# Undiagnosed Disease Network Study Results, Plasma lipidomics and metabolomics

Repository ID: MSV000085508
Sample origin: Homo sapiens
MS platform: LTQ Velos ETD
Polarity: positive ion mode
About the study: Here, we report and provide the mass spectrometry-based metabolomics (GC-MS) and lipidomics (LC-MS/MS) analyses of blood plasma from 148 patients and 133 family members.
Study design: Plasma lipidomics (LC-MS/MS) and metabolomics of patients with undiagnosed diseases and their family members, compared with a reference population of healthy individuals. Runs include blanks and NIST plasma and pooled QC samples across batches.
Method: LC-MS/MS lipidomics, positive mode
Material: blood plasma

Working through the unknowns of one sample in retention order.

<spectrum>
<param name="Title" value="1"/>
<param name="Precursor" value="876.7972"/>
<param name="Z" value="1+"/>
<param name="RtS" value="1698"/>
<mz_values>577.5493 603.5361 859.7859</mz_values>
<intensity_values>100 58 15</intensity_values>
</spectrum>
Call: Ion formula probably C55H106NO6+. This scan alone may not settle the call. Much of the strong signal is not assigned to this ion.

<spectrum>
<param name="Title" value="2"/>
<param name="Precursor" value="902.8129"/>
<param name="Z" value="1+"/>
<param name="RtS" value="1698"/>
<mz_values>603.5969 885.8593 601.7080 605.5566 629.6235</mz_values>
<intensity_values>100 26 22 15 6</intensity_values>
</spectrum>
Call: Ion formula probably C57H108NO6+.

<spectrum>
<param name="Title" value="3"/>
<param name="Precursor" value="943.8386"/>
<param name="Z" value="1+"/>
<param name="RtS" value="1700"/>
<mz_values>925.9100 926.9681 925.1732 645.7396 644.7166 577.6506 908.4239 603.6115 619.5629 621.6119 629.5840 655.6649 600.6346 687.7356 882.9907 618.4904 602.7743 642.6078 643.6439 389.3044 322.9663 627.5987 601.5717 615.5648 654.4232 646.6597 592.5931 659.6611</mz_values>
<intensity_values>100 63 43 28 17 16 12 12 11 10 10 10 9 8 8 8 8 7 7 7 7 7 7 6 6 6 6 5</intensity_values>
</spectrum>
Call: Ion formula probably C59H111N2O6+. This ion alone may not settle the call.

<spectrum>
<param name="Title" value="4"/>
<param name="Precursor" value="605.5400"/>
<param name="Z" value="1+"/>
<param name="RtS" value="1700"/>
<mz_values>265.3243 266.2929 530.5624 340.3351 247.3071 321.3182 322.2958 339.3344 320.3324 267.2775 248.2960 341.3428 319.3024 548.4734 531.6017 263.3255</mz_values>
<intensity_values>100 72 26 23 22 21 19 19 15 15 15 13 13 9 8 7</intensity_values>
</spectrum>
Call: Ion formula probably C39H71O4+. The selected precursor is its M+2 isotope peak.

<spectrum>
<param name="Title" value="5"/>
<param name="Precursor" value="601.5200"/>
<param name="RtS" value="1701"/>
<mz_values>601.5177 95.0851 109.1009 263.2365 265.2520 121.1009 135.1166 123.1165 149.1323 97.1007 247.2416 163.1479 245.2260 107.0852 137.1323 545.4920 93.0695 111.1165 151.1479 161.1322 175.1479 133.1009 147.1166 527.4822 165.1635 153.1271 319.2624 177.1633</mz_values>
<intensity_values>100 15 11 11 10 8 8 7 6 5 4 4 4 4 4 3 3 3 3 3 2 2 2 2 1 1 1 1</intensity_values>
<ion>"precursor" "C7H11+" "C8H13+" "C18H31O+" "C18H33O+" "C9H13+" "C10H15+" "C9H15+" "C11H17+" "C7H13+" "C18H31+" "C12H19+" "C18H29+" "C8H11+" "C10H17+" "C36H65O3+ loss of C3H4O" "C7H9+" "C8H15+" "C11H19+" "C12H17+" "C13H19+" "C10H13+" "C11H15+" "C36H63O2+ loss of C3H6O2" "C12H21+" "C10H17O+" "C21H35O2+" "C13H21+"</ion>
</spectrum>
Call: C39H69O4+; most likely C39H70O5 as [M+H-H2O]+. No structure assigned. Estimated probability 0.85.

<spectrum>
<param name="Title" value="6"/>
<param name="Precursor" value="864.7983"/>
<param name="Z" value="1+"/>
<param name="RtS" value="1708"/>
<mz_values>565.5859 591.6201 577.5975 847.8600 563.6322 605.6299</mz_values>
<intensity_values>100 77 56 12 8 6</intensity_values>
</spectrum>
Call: Ion formula C54H106NO6+; adduct and structure open. This scan alone may not settle the call.

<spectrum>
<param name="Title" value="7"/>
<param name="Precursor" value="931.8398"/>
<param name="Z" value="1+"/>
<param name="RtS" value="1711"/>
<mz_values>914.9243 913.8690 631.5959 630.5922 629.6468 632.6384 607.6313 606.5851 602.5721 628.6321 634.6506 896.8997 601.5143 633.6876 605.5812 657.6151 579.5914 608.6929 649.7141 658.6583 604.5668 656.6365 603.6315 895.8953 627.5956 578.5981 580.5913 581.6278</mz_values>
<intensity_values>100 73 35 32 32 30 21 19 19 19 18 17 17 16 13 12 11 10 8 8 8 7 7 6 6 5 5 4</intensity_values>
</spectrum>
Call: Ion formula probably C58H111N2O6+. This ion alone may not settle the call.

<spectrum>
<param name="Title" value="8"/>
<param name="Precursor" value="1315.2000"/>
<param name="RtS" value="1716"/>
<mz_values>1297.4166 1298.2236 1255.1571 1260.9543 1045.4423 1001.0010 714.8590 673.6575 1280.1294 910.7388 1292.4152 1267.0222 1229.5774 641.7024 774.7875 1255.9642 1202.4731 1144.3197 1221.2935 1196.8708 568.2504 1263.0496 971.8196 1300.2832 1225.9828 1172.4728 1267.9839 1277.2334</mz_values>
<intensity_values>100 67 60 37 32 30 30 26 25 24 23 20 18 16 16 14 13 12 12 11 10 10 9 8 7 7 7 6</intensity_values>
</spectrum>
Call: Ion formula C90H156NO4+; adduct and structure open. This ion alone may not settle the call.

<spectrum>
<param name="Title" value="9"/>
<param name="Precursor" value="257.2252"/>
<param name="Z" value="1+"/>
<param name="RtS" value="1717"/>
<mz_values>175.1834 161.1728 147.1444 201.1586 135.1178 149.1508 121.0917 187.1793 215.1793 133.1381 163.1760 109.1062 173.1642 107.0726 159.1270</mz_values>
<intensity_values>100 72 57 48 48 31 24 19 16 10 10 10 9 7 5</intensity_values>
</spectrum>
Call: Ion formula C19H29+; adduct and structure open. This scan alone may not settle the call. Much of the strong signal is not assigned to this ion.

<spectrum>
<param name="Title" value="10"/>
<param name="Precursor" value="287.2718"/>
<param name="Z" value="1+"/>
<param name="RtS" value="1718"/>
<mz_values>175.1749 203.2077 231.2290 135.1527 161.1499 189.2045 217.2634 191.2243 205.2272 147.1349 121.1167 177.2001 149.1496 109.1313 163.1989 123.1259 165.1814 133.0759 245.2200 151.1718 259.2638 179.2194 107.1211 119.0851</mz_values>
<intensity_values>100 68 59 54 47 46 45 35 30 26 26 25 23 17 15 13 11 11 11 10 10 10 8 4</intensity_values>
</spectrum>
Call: Ion formula C21H35+; adduct and structure open. This scan alone may not settle the call. Much of the strong signal is not assigned to this ion.

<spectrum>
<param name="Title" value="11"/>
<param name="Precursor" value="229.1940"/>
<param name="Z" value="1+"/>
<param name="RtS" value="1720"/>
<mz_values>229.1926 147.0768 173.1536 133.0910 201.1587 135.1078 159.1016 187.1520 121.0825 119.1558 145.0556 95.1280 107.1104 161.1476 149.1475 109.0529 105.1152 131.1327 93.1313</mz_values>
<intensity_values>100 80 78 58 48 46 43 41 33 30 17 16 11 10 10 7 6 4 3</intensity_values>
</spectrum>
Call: Not annotated.

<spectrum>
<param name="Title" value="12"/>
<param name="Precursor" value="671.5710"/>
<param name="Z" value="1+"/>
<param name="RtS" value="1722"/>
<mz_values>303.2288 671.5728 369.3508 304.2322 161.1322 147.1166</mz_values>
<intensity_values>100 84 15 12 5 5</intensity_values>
<ion>"C18H32NaO2+" "precursor" "C27H45+" "" "C12H17+" "C11H15+"</ion>
</spectrum>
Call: Tentatively the lipid CE 18:2 (C45H76O2, [M+Na]+). Estimated probability 0.57.

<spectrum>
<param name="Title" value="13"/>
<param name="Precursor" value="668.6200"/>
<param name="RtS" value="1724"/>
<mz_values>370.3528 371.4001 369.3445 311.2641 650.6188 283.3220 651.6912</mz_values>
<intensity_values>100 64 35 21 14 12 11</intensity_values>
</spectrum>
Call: Ion formula probably C41H82NO5+. This scan alone may not settle the call.

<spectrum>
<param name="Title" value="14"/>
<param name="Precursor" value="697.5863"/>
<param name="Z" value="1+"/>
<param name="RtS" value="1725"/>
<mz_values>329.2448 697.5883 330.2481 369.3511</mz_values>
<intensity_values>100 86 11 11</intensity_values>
<ion>"C20H34NaO2+" "precursor" "" "C27H45+"</ion>
</spectrum>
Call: C47H78NaO2+; most likely C47H78O2 as [M+Na]+. No structure assigned. Class: Steroids and steroid derivatives. Estimated probability 0.95.

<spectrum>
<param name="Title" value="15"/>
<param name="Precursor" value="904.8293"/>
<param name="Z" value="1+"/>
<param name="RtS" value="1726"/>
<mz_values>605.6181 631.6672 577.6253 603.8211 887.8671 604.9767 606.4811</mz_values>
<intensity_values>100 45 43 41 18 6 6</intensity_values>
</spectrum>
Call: Ion formula probably C57H110NO6+.

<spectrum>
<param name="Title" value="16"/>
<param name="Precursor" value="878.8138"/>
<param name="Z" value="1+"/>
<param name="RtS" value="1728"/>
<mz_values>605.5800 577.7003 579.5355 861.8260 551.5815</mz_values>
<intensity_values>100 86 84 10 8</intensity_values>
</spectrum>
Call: Ion formula probably C55H108NO6+.

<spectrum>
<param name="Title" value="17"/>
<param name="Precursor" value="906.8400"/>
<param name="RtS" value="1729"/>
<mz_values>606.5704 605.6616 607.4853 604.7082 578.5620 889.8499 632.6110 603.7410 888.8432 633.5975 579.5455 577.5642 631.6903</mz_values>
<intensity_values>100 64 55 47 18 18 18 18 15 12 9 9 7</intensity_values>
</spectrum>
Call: Ion formula probably C57H110NO6+. The selected precursor is its M+2 isotope peak.

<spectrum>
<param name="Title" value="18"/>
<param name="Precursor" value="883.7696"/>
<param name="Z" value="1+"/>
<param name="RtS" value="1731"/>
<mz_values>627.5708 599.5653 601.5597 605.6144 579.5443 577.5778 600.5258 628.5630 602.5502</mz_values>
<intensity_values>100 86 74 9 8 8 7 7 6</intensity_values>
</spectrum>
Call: Ion formula C55H104NaO6+; adduct and structure open. This scan alone may not settle the call.

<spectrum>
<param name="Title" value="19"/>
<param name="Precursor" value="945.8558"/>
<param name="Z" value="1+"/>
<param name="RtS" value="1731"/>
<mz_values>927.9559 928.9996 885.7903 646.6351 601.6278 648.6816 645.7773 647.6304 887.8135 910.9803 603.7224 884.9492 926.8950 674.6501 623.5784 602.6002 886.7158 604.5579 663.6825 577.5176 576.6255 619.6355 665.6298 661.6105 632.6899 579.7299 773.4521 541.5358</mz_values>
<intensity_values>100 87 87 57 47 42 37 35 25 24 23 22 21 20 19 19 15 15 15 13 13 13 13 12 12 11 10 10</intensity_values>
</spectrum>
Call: Ion formula probably C59H113N2O6+. This ion alone may not settle the call.
